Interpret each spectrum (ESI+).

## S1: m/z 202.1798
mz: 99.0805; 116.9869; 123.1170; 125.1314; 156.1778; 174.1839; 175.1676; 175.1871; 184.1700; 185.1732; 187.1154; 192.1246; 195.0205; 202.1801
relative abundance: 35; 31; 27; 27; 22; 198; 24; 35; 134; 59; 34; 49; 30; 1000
Likely formula C11H23NO2 ([M+H]+, ion C11H24NO2+). tR 263 s.

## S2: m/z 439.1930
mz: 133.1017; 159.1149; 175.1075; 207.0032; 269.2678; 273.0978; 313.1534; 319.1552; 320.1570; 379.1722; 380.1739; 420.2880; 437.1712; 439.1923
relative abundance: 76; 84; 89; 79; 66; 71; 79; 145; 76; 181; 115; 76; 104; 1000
Ion formula probably C20H32NaO9+. tR 261 s.

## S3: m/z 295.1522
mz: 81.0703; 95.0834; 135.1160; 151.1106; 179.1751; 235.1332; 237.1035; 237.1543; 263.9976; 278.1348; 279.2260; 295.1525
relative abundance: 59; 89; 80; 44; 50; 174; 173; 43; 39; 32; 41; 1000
Ion formula probably C14H24NaO5+. This scan alone may not settle the call. tR 262 s.

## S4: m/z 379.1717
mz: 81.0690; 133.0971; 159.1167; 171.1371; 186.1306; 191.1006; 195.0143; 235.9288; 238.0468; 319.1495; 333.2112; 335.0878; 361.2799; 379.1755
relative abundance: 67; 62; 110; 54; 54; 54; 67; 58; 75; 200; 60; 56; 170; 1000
Mass differences fit C2H4O2 to 319.1495. Small ions: 159.1167 C12H15+, 133.0971 C5H13N2O2+, 81.0690 C6H9+. tR 271 s.

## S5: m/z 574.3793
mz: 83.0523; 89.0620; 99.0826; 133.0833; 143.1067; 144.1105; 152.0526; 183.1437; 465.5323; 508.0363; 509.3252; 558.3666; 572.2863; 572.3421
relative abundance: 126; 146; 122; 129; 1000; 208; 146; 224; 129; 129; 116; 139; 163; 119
Ion formula probably C26H56NO12+. Some main peaks are unassigned, so the spectrum may be mixed. tR 262 s.

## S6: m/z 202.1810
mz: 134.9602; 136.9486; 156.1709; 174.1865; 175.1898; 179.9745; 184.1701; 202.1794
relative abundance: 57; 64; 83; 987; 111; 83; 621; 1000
Composition C11H24NO2+; not identified further. This scan alone may not settle the call. tR 264 s.

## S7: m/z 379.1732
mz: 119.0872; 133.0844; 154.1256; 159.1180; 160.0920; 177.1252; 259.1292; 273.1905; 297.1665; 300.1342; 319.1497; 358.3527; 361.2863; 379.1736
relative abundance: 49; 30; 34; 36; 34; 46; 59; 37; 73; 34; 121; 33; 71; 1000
Composition C18H28NaO7+; not identified further. This scan alone may not settle the call. tR 271 s.

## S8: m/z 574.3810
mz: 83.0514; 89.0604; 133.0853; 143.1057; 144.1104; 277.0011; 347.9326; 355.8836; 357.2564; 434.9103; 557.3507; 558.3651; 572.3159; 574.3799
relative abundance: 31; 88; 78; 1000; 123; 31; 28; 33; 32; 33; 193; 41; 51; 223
ion: -; C4H9O2+; C6H13O3+; C8H15O2+; -; -; -; -; -; -; C26H53O12+ (loss of NH3); -; -; C26H56NO12+ precursor
Tentatively CCCCCC(=O)OCCOCCOCCOCCOCCOCCOCCOCCOCCOCCO (C26H52O12, [M+NH4]+). Likely class: Fatty Acyls. tR 260 s.
Possible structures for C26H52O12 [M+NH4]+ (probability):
- 67% CCCCCC(=O)OCCOCCOCCOCCOCCOCCOCCOCCOCCOCCO
- 4% CCC(C)(C)C(=O)OCCOCCOCCOCCOCCOCCOCCOCCOCCOCCO
- 29% not listed

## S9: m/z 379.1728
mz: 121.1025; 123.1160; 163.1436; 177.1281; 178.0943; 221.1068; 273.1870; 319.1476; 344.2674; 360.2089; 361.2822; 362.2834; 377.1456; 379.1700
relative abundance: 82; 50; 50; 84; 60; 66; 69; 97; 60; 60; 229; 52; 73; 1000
Composition C18H28NaO7+; not identified further. This scan alone may not settle the call. tR 272 s.

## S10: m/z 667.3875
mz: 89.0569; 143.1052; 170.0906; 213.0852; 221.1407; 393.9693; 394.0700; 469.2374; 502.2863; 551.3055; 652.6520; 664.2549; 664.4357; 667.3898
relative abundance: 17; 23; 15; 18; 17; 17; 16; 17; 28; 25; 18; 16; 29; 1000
Composition C30H60NaO14+; not identified further. This ion alone may not settle the call. tR 265 s.

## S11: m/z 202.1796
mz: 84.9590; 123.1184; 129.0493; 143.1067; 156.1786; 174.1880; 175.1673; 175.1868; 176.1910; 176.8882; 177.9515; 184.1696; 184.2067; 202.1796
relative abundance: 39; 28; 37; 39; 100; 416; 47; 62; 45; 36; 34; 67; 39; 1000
Composition C11H24NO2+; not identified further. This scan alone may not settle the call. tR 261 s.

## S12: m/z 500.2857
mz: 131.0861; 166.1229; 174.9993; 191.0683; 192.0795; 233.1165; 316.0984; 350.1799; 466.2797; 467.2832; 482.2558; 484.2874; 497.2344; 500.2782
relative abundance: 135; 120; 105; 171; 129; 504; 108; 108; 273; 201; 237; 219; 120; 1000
Small ions: 166.1229 C10H16NO+, 131.0861 C10H11+. tR 273 s.

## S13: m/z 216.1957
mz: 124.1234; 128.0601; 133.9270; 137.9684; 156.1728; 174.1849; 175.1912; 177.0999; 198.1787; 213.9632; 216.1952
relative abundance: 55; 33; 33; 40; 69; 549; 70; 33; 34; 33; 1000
ion: -; -; -; -; -; C10H24NO+ (loss of C2H2O); -; -; -; -; C12H26NO2+ precursor
Likely formula C12H25NO2 ([M+H]+, ion C12H26NO2+). This scan alone may not settle the call. tR 270 s.
Possible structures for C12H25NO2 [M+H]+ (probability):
- 9% CC(=O)NCCCCCCCCCCO (in silico)
- 5% CCCCCCCCN(CCO)C(C)=O (in silico)
- 86% not listed

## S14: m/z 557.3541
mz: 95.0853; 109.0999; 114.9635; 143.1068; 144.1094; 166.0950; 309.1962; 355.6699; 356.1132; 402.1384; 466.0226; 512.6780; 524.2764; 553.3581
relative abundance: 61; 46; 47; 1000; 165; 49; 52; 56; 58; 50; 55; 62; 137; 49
ion: C7H11+; -; -; C8H15O2+; -; -; -; -; -; -; -; -; -; -
Composition C26H53O12+; not identified further. This scan alone may not settle the call. tR 260 s.

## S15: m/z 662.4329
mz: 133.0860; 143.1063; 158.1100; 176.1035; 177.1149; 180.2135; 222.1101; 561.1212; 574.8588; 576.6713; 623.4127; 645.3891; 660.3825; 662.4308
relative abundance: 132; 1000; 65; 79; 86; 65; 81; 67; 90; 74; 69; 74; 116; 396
ion: C6H13O3+; C8H15O2+; -; -; -; -; -; -; -; -; -; -; -; C30H64NO14+ precursor
Composition C30H64NO14+; not identified further. This scan alone may not settle the call. tR 265 s.

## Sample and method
Sample origin: Homo sapiens
Acquired on: maXis impact HD
Extract: 90% ethanol-water
Material: stool (fecal swab)
Method: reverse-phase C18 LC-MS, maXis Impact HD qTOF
Title: American Gut Phase 1 - Metabolomics
